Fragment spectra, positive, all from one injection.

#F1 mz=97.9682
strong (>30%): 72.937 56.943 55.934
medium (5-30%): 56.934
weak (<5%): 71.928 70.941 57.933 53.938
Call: Reads as inorganic or metal-containing ion. RT 6.1 min.

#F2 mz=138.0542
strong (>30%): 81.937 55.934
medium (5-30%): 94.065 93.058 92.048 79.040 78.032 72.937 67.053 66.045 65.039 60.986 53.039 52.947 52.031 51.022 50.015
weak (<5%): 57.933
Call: The ion is C7H8NO2+. Some main peaks are unassigned, so the spectrum may be mixed. RT 6.7 min.

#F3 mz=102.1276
strong (>30%): 58.065 [C3H8N+]
medium (5-30%): 74.920 59.062
Call: Ion C6H16N+, likely [M+H]+ of C6H15N; structure open. Class: Organonitrogen compounds. RT 5.7 min.
Chance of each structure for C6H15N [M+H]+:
Triethylamine, CCN(CC)CC, p=0.30
1,3-Dimethylbutylamine, CC(C)CC(C)N, p=0.12
Dipropylamine, CCCNCCC, p=0.11
other, p=0.47

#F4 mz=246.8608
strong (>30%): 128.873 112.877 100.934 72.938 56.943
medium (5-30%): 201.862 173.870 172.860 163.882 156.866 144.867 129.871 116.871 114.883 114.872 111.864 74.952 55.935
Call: Reads as inorganic or metal-containing ion. RT 6.2 min.

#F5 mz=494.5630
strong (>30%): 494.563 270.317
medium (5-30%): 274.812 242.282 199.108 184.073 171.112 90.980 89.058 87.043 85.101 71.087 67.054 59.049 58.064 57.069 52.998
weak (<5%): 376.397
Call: Tentative composition C34H72N+. RT 6.0 min.

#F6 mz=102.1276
strong (>30%): 58.065 [C3H8N+]
medium (5-30%): 74.093
Call: Likely Triethylamine, CCN(CC)CC (C6H15N, [M+H]+). RT 5.6 min.
Chance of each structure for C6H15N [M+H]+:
Triethylamine, CCN(CC)CC, p=0.81
other, p=0.19

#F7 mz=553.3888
strong (>30%): 313.178 [C15H30NaO3S+] 254.251 87.043 [C4H7O2+]
medium (5-30%): 536.858 428.238 353.191 315.174 314.185 312.161 155.010 134.099 133.093 89.058 80.020 71.082
Call: Tentative composition C30H58NaO5S+. This scan alone may not settle the call. RT 5.0 min.
Chance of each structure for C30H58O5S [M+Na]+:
Didodecyl 3,3'-sulphinylbispropionate, CCCCCCCCCCCCOC(=O)CC[S+]([O-])CCC(=O)OCCCCCCCCCCCC, p=0.24
other, p=0.76

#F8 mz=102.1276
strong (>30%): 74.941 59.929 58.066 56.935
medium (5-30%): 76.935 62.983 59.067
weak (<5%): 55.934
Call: Ion C6H16N+, likely [M+H]+ of C6H15N; structure open. Some main peaks are unassigned, so the spectrum may be mixed. RT 6.1 min.

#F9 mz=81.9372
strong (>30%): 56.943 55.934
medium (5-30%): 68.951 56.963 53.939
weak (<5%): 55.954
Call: Reads as inorganic or metal-containing ion. RT 6.7 min.

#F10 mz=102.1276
strong (>30%): 58.064 [C3H8N+]
medium (5-30%): 59.068 51.022
weak (<5%): 62.989
Call: Likely Triethylamine, CCN(CC)CC (C6H15N, [M+H]+). RT 5.0 min.
Chance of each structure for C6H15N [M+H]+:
Triethylamine, CCN(CC)CC, p=0.76
other, p=0.24

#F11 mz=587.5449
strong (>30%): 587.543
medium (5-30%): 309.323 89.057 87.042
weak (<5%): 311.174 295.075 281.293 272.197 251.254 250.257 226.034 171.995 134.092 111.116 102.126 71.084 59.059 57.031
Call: Tentative composition C36H72N2NaO2+. Another ion of the same compound would help confirm this. RT 5.0 min.

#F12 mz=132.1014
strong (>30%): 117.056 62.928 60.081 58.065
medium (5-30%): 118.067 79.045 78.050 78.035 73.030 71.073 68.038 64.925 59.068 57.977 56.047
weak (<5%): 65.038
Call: The ion is C6H14NO2+. This scan alone may not settle the call. Some main peaks are unassigned, so the spectrum may be mixed. RT 5.7 min.

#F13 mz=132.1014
strong (>30%): 58.066 [C3H8N+]
medium (5-30%): 92.899 91.045 73.937 65.940 62.929 60.080 [C3H10N+] 59.069 56.943 55.935
weak (<5%): 90.904 79.941 72.937 64.928 64.000 63.021 57.945 53.938
Call: Ion C6H14NO2+, likely [M+H]+ of C6H13NO2; structure open. RT 6.2 min.

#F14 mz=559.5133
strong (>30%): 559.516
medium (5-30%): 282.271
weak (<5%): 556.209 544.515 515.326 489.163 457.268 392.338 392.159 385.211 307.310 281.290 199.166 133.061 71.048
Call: The ion is C34H68N2NaO2+. Another ion of the same compound would help confirm this. RT 5.4 min.

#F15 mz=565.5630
strong (>30%): 310.309 [C20H40NO+] 282.279 [C18H36NO+]
medium (5-30%): 311.314 309.326 [C20H41N2+] 283.282 281.296 [C18H37N2+]
weak (<5%): 312.314 299.306 95.087 83.085 61.074 57.069 57.034
Call: Likely N-[2-(hexadecanoylamino)ethyl]octadecanamide, CCCCCCCCCCCCCCCCCC(=O)NCCNC(=O)CCCCCCCCCCCCCCC or a close isomer (C36H72N2O2, [M+H]+). RT 5.1 min.
Chance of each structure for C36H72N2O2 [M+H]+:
N-[2-(hexadecanoylamino)ethyl]octadecanamide, CCCCCCCCCCCCCCCCCC(=O)NCCNC(=O)CCCCCCCCCCCCCCC, p=0.72
other, p=0.28

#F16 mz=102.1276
strong (>30%): 58.066 [C3H8N+]
weak (<5%): 58.307
Call: Ion C6H16N+, likely [M+H]+ of C6H15N; structure open. Class: Organonitrogen compounds. This scan alone may not settle the call. RT 5.0 min.
Chance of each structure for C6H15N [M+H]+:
Triethylamine, CCN(CC)CC, p=0.31
1,3-Dimethylbutylamine, CC(C)CC(C)N, p=0.07
4-methylpentan-1-amine, CC(C)CCCN, p=0.06
other, p=0.56

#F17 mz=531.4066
strong (>30%): 105.000 [C3H5O2S+] 85.101 [C6H13+] 73.028 [C3H5O2+] 71.085 [C5H11+] 57.070 [C4H9+]
medium (5-30%): 106.998 [C2H3O5+] 77.005 [C2H5OS+] 69.070 [C5H9+] 58.994 [C2H3S+] 55.018 [C3H3O+]
weak (<5%): 216.214 115.021 106.001 86.104 83.085 55.053
Call: Likely CCCCCCCCCCCCOC(=O)CCSCCC(=O)OCCCCCCC(O)CCCCC or a close isomer (C30H58O5S, [M+H]+). Class: Carboxylic acids and derivatives. RT 5.0 min.
Chance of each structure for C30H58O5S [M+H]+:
Didodecyl 3,3'-sulphinylbispropionate, CCCCCCCCCCCCOC(=O)CC[S+]([O-])CCC(=O)OCCCCCCCCCCCC, p=0.30
CCCCCCCCCCCCOC(=O)CCSCCC(=O)OCCCCCCC(O)CCCCC, p=0.05
CCCCCCCCCCCCOC(=O)CCSCC(O)C(=O)OCCCCCCCCCCCC, p=0.04
CC(C)CCCCCCCCCOC(=O)CC[S+]([O-])CCC(=O)OCCCCCCCCCC(C)C (in silico), p=0.03
CCCCCCCCCCCCOC(=O)CCSCCC(=O)OCCCCCCCCCCCCO (in silico), p=0.03
other, p=0.55

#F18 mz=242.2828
strong (>30%): 57.070 [C4H9+]
weak (<5%): 131.078
Call: The ion is C16H36N+. This scan alone may not settle the call. RT 6.0 min.

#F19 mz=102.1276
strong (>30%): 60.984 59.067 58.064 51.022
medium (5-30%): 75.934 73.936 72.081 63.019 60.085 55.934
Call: Ion C6H16N+, likely [M+H]+ of C6H15N; structure open. Some main peaks are unassigned, so the spectrum may be mixed. RT 6.8 min.

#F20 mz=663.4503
strong (>30%): 551.328 [C34H48O4P+] 496.269 495.265 [C30H40O4P+] 439.201 [C26H32O4P+]
medium (5-30%): 552.326 497.298 497.268 441.205 440.209 383.139 [C22H24O4P+] 327.075 [C18H16O4P+] 59.052 57.070 [C4H9+ (*C(C)(C)C)] 57.032
weak (<5%): 498.265 117.090 113.129 58.072
Call: Likely Tris(2,4-di-tert-butylphenyl)phosphate, CC(C)(C)c1ccc(OP(=O)(Oc2ccc(C(C)(C)C)cc2C(C)(C)C)Oc2ccc(C(C)(C)C)cc2C(C)(C)C)c(C(C)(C)C)c1 (C42H63O4P, [M+H]+). RT 5.3 min.
Chance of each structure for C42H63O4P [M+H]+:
Tris(2,4-di-tert-butylphenyl)phosphate, CC(C)(C)c1ccc(OP(=O)(Oc2ccc(C(C)(C)C)cc2C(C)(C)C)Oc2ccc(C(C)(C)C)cc2C(C)(C)C)c(C(C)(C)C)c1, p=0.81
other, p=0.19

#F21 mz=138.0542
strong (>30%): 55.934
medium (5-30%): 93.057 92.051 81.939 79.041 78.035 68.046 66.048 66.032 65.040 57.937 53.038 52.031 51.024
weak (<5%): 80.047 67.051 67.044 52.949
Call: The ion is C7H8NO2+. Some main peaks are unassigned, so the spectrum may be mixed. RT 6.1 min.

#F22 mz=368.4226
strong (>30%): 60.081 [C3H10N+]
medium (5-30%): 368.423 [C25H54N+ precursor] 85.103 71.083 58.065 [C3H8N+] 57.069 [C4H9+]
weak (<5%): 338.270 325.331 156.171 73.046 59.048
Call: [M]+ of C25H54N; a weak lead is docosyl(trimethyl)azanium, CCCCCCCCCCCCCCCCCCCCCC[N+](C)(C)C or something close to it. This scan alone may not settle the call. RT 5.8 min.
Chance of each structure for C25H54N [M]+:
docosyl(trimethyl)azanium, CCCCCCCCCCCCCCCCCCCCCC[N+](C)(C)C, p=0.63
other, p=0.37

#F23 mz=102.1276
strong (>30%): 58.065 [C3H8N+]
medium (5-30%): 78.048
Call: Likely Triethylamine, CCN(CC)CC (C6H15N, [M+H]+). Class: Organonitrogen compounds. This scan alone may not settle the call. RT 5.1 min.
Chance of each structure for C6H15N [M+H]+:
Triethylamine, CCN(CC)CC, p=0.76
other, p=0.24

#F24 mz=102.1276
strong (>30%): 58.066 [C3H8N+]
medium (5-30%): 102.130
weak (<5%): 58.893
Call: Ion C6H16N+, likely [M+H]+ of C6H15N; structure open. This scan alone may not settle the call. RT 5.1 min.
Chance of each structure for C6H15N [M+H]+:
Triethylamine, CCN(CC)CC, p=0.27
Dipropylamine, CCCNCCC, p=0.11
hexylamine, CCCCCCN, p=0.06
other, p=0.56

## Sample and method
Organism listed for the study: Marine sponges, algae and tunicates
Study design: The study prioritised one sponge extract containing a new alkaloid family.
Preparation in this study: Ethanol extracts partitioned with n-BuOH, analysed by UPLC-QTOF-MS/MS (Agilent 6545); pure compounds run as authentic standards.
Material: marine sponge n-BuOH extract
Method: UPLC-QTOF MS/MS, Agilent 6545
Extract: n-BuOH partition of EtOH extract
Project: Marine Specimens Lab
